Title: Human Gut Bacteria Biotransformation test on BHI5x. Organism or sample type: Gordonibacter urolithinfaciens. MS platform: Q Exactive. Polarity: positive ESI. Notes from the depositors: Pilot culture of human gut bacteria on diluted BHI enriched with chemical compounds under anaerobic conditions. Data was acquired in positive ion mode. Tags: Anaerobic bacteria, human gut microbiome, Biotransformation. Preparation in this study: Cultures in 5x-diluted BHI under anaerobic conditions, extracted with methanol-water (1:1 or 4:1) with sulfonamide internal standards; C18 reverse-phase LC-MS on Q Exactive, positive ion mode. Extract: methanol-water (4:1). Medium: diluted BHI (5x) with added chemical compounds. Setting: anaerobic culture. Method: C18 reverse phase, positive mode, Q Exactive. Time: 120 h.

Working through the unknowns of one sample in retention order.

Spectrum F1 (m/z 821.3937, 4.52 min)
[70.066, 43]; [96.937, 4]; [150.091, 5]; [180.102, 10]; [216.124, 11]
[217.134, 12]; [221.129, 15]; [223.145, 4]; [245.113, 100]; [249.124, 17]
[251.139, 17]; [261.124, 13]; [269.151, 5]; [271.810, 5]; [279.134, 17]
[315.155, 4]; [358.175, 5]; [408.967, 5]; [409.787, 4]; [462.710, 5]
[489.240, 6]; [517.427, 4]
Best ion formula, uncertain: C38H57N6O14+. Estimated probability 0.72.
Peak formulas, by exact mass: 279.134 C14H19N2O4+; 261.124 C14H17N2O3+; 251.139 C13H19N2O3+; 249.124 C13H17N2O3+; 245.113 C10H17N2O5+; 223.145 C12H19N2O2+; 221.129 C12H17N2O2+; 217.134 C13H17N2O+; 216.124 C10H18NO4+; 180.102 C10H14NO2+; 150.091 C9H12NO+; 70.066 C4H8N+

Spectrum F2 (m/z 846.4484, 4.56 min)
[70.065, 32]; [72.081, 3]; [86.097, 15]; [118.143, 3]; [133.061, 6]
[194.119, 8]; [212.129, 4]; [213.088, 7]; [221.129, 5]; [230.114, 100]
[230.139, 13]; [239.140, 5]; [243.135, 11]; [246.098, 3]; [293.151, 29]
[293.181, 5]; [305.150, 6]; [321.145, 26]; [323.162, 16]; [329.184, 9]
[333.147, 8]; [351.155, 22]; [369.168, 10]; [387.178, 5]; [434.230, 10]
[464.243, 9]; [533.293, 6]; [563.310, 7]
By mass alone: 86.097 C5H12N+, 70.065 C4H8N+. Possible markers: 70.065 (proline immonium). No formula scored well. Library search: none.

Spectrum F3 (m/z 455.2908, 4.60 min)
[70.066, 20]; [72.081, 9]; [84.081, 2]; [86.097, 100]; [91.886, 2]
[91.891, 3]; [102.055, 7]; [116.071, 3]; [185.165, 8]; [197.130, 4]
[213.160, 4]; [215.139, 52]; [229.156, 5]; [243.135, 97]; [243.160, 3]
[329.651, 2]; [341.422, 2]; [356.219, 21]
Ranked ion formulas (unconfirmed): C27H39N2O4+ 0.69. The first would be C27H38N2O4 as [M+H]+. Under C27H39N2O4+: peaks explained: 243.135 C11H19N2O4+, 229.156 C11H21N2O3+, 215.139 C10H19N2O3+, 185.165 C10H21N2O+, 102.055 C4H8NO2+, 86.097 C5H12N+, 72.081 C4H10N+, 70.066 C4H8N+. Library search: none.

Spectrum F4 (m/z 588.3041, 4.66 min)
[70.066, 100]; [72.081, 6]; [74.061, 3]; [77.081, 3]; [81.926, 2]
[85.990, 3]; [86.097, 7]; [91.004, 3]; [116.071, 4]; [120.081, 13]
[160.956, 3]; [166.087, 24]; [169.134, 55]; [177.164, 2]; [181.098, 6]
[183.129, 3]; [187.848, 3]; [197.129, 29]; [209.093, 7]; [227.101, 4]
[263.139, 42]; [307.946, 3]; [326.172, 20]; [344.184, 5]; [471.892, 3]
Tentatively CC(C)C(NC(=O)C1CCCN1)C(=O)NC(CCC(=O)O)C(=O)N1CCCC1C(=O)NC(Cc1ccccc1)C(=O)O or a related isomer (C29H41N5O8, [M+H]+). Estimated probability 0.52.
Peak formulas, by exact mass: 326.172 C15H24N3O5+; 263.139 C14H19N2O3+; 209.093 C10H13N2O3+; 197.129 C10H17N2O2+; 181.098 C9H13N2O2+; 169.134 C9H17N2O+; 166.087 C9H12NO2+; 120.081 C8H10N+; 86.097 C5H12N+; 72.081 C4H10N+; 70.066 C4H8N+
Ranked candidates for C29H41N5O8 [M+H]+: CC(C)C(NC(=O)C1CCCN1)C(=O)NC(CCC(=O)O)C(=O)N1CCCC1C(=O)NC(Cc1ccccc1)C(=O)O: 39%; CC(C)C(N)C(=O)N1CCCC1C(=O)NC(CCC(=O)O)C(=O)N1CCCC1C(=O)NC(Cc1ccccc1)C(=O)O (in silico): 6%; something else: 55%

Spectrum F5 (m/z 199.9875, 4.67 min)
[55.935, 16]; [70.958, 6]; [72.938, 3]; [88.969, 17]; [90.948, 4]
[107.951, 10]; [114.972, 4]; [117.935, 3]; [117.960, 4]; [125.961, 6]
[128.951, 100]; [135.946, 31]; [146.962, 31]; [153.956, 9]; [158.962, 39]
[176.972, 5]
Reads as inorganic or metal-containing ion. Estimated probability 0.80.

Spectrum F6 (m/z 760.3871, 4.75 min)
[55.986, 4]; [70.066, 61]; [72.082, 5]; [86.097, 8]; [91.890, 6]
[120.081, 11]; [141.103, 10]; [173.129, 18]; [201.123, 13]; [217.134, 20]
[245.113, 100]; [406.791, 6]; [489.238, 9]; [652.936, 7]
Best ion formula, uncertain: C36H54N7O11+. Estimated probability 0.65.
Peak formulas, by exact mass: 245.113 C10H17N2O5+; 217.134 C13H17N2O+; 201.123 C9H17N2O3+; 173.129 C8H17N2O2+; 141.103 C7H13N2O+; 120.081 C8H10N+; 86.097 C5H12N+; 72.082 C4H10N+; 70.066 C4H8N+

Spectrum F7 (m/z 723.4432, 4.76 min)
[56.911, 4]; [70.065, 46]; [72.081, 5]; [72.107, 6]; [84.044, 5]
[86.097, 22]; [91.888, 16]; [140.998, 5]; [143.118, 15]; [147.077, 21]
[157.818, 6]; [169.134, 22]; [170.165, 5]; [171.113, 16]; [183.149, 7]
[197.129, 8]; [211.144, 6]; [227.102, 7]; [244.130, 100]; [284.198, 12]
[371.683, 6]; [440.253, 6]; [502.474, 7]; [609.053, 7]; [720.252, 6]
Ion C34H59N8O9+, likely [M+H]+ of C34H58N8O9; structure open. This scan alone may not settle the call. Estimated probability 0.77.
Peak formulas, by exact mass: 284.198 C14H26N3O3+; 244.130 C10H18N3O4+; 227.102 C10H15N2O4+; 211.144 C11H19N2O2+; 197.129 C10H17N2O2+; 183.149 C10H19N2O+; 171.113 C8H15N2O2+; 170.165 C9H20N3+; 169.134 C9H17N2O+; 147.077 C5H11N2O3+; 143.118 C7H15N2O+; 86.097 C5H12N+; 84.044 C4H6NO+; 72.081 C4H10N+; 70.065 C4H8N+

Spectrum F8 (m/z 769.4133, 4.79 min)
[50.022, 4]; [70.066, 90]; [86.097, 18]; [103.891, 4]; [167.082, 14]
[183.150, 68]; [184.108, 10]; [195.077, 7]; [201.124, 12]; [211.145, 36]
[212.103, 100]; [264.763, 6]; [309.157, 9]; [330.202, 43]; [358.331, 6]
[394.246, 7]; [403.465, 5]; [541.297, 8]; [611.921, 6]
Ion C34H57N8O12+, likely [M+H]+ of C34H56N8O12; structure open. Estimated probability 0.80.
Peak formulas, by exact mass: 541.297 C23H45N2O12+; 394.246 C19H32N5O4+; 358.331 C21H44NO3+; 330.202 C15H28N3O5+; 212.103 C9H14N3O3+; 211.145 C11H19N2O2+; 201.124 C9H17N2O3+; 195.077 C9H11N2O3+; 184.108 C8H14N3O2+; 183.150 C10H19N2O+; 167.082 C8H11N2O2+; 86.097 C5H12N+; 70.066 C4H8N+

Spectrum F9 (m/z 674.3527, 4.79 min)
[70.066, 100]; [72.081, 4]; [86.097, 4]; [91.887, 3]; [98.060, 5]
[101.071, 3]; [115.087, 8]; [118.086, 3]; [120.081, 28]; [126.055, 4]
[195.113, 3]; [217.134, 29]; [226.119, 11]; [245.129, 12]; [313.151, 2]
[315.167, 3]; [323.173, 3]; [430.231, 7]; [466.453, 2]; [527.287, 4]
Tentatively CC(C)C(NC(=O)C(CO)NC(=O)C(CCC(N)=O)NC(=O)C1CCCN1C(=O)C1CCCN1C(=O)C(N)Cc1ccccc1)C(=O)O or a related isomer (C32H47N7O9, [M+H]+). Class: Polypeptides. Estimated probability 0.70.
Peak formulas, by exact mass: 527.287 C28H39N4O6+ loss of C4H9N3O3; 430.231 C18H32N5O7+; 245.129 C14H17N2O2+; 226.119 C10H16N3O3+; 217.134 C13H17N2O+; 120.081 C8H10N+; 115.087 C5H11N2O+; 98.060 C5H8NO+; 70.066 C4H8N+
Ranked candidates for C32H47N7O9 [M+H]+: CC(C)C(NC(=O)C(CO)NC(=O)C(CCC(N)=O)NC(=O)C1CCCN1C(=O)C1CCCN1C(=O)C(N)Cc1ccccc1)C(=O)O: 70%; something else: 30%

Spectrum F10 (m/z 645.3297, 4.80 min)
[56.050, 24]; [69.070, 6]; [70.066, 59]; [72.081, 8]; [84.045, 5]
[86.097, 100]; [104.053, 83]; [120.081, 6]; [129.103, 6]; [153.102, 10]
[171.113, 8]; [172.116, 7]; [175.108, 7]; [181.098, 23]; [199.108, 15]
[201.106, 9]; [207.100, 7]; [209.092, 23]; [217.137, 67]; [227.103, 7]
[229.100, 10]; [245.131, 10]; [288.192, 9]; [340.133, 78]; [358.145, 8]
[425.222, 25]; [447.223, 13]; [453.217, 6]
Best ion formula, uncertain: C28H49N6O9S+. Estimated probability 0.59.
Peak formulas, by exact mass: 453.217 C21H33N4O5S+ loss of C7H16N2O4; 447.223 C14H35N6O8S+ loss of C14H14O; 288.192 C13H26N3O4+; 245.131 C11H21N2O2S+; 229.100 C10H17N2O2S+; 227.103 C10H15N2O4+; 217.137 C10H21N2OS+; 209.092 C10H13N2O3+; 201.106 C9H17N2OS+; 199.108 C9H15N2O3+; 181.098 C9H13N2O2+; 175.108 C7H15N2O3+; 172.116 C9H18NS+; 171.113 C8H15N2O2+; 153.102 C8H13N2O+; 129.103 C6H13N2O+; 120.081 C8H10N+; 104.053 C4H10NS+; 86.097 C5H12N+; 84.045 C4H6NO+; 72.081 C4H10N+; 70.066 C4H8N+; 69.070 C5H9+; 56.050 C3H6N+
Ranked candidates for C28H48N6O9S [M+H]+: CCC(C)C(NC(=O)C(CCSC)NC(=O)C1CCCN1C(=O)C(N)CCC(=O)O)C(=O)NCC(=O)NC(C(=O)O)C(C)C: 19%; something else: 81%

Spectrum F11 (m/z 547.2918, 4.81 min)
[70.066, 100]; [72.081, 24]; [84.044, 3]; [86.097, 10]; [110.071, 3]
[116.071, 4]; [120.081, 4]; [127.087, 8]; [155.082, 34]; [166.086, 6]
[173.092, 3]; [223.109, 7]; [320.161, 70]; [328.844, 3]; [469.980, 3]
By mass alone: 155.082 C7H11N2O2+, 127.087 C6H11N2O+, 86.097 C5H12N+, 72.081 C4H10N+, 70.066 C4H8N+. Possible markers: 70.066 (proline immonium). No formula scored well. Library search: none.

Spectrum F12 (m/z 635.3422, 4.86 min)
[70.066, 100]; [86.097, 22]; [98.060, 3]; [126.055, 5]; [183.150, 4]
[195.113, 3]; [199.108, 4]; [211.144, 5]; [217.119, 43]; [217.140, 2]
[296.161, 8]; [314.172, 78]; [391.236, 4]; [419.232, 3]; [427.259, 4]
Ion C30H47N6O9+, likely [M+H]+ of C30H46N6O9; structure open. Estimated probability 0.79.
Peak formulas, by exact mass: 427.259 C25H35N2O4+; 314.172 C14H24N3O5+; 296.161 C14H22N3O4+; 217.119 C9H17N2O4+; 211.144 C11H19N2O2+; 199.108 C9H15N2O3+; 183.150 C10H19N2O+; 126.055 C6H8NO2+; 86.097 C5H12N+; 70.066 C4H8N+
Ranked candidates for C30H46N6O9 [M+H]+: CC(C)CC(NC(=O)C1CCCN1C(=O)C1CCC(=O)N1)C(=O)N1CCCC1C(=O)N1CCCC1C(=O)NC(C(=O)O)C(C)O (in silico): 12%; something else: 88%

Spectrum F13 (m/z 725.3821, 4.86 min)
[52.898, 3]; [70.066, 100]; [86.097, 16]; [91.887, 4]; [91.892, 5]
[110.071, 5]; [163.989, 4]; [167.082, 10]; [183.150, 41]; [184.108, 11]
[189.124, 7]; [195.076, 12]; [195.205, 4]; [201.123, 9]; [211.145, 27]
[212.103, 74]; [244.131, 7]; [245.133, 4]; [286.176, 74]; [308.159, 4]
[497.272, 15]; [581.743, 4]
Best ion formula, uncertain: C32H53N8O11+. Estimated probability 0.79.
Peak formulas, by exact mass: 286.176 C13H24N3O4+; 244.131 C11H14N7+; 212.103 C9H14N3O3+; 211.145 C11H19N2O2+; 201.123 C9H17N2O3+; 195.076 C9H11N2O3+; 189.124 C8H17N2O3+; 184.108 C8H14N3O2+; 183.150 C10H19N2O+; 167.082 C8H11N2O2+; 110.071 C5H8N3+; 86.097 C5H12N+; 70.066 C4H8N+

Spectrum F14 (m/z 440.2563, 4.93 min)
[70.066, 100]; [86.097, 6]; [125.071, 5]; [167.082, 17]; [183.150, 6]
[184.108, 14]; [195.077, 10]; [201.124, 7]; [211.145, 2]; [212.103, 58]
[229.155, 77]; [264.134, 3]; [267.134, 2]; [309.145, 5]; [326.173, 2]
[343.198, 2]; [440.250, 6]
By mass alone: 167.082 C8H11N2O2+, 125.071 C6H9N2O+, 86.097 C5H12N+, 70.066 C4H8N+. Possible markers: 70.066 (proline immonium). No formula scored well. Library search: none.

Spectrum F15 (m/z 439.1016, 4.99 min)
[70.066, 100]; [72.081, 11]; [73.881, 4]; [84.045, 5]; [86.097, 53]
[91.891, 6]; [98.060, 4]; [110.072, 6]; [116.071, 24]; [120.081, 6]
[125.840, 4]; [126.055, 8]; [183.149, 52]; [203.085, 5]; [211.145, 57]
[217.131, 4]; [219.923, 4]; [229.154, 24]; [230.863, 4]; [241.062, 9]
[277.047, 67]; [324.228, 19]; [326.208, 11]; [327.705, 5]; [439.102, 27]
Precursor loses C6H10O5 to 277.047. By mass alone: 126.055 C6H8NO2+, 120.081 C8H10N+, 116.071 C5H10NO2+, 110.072 C5H8N3+, 86.097 C5H12N+, 84.045 C4H6NO+, 72.081 C4H10N+, 70.066 C4H8N+. Possible markers: 86.097 (leucine or isoleucine immonium), 70.066 (proline immonium). Ranked ion formulas (unconfirmed): C17H20N4O8P+ 0.18. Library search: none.

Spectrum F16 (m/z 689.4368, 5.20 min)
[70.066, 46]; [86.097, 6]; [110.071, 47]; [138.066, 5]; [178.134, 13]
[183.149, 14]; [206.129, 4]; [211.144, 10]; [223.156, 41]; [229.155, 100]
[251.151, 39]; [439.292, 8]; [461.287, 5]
Tentatively CC(C)CC(NC(=O)C1CCCN1C(=O)C(CC(C)C)NC(=O)C1CCCN1C(=O)C(CC(C)C)NC(=O)C(N)Cc1cnc[nH]1)C(=O)O or a related isomer (C34H56N8O7, [M+H]+). Estimated probability 0.51.
Peak formulas, by exact mass: 461.287 C23H37N6O4+; 439.292 C22H39N4O5+; 251.151 C12H19N4O2+; 229.155 C11H21N2O3+; 223.156 C11H19N4O+; 211.144 C11H19N2O2+; 206.129 C11H16N3O+; 183.149 C10H19N2O+; 178.134 C10H16N3+; 138.066 C6H8N3O+; 110.071 C5H8N3+; 86.097 C5H12N+; 70.066 C4H8N+
Ranked candidates for C34H56N8O7 [M+H]+: CC(C)CC(NC(=O)C1CCCN1C(=O)C(CC(C)C)NC(=O)C1CCCN1C(=O)C(CC(C)C)NC(=O)C(N)Cc1cnc[nH]1)C(=O)O: 31%; CC(C)CC(N)C(=O)NC(Cc1cnc[nH]1)C(=O)NC(CC(C)C)C(=O)N1CCCC1C(=O)NC(CC(C)C)C(=O)N1CCCC1C(=O)O: 4%; something else: 65%

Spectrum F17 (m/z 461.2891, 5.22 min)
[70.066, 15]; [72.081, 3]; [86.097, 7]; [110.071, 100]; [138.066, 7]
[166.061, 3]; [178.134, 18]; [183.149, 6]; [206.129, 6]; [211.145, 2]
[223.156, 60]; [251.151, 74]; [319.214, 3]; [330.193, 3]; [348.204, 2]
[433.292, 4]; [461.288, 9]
By mass alone: 138.066 C6H8N3O+, 110.071 C5H8N3+, 86.097 C5H12N+, 70.066 C4H8N+. Possible markers: 110.071 (histidine immonium). No formula scored well. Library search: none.

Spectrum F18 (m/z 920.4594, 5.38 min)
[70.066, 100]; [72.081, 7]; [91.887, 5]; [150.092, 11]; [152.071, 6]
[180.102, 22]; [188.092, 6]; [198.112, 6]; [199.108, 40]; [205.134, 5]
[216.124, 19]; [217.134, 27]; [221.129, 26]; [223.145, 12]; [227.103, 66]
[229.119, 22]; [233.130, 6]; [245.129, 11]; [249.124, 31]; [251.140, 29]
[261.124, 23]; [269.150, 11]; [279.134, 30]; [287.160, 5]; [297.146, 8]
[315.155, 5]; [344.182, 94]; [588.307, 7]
By mass alone: 150.092 C9H12NO+, 72.081 C4H10N+, 70.066 C4H8N+. Possible markers: 70.066 (proline immonium). No formula scored well. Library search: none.

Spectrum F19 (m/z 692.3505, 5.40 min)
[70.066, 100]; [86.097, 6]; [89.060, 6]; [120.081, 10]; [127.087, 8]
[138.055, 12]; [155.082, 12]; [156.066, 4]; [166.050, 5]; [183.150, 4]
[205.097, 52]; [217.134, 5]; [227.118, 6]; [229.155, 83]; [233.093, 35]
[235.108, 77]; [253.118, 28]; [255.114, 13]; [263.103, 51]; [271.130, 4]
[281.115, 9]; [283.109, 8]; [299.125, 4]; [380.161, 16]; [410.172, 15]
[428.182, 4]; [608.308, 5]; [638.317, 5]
By mass alone: 155.082 C7H11N2O2+, 138.055 C7H8NO2+, 127.087 C6H11N2O+, 120.081 C8H10N+, 89.060 C4H9O2+, 86.097 C5H12N+, 70.066 C4H8N+. Possible markers: 70.066 (proline immonium). No formula scored well. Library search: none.
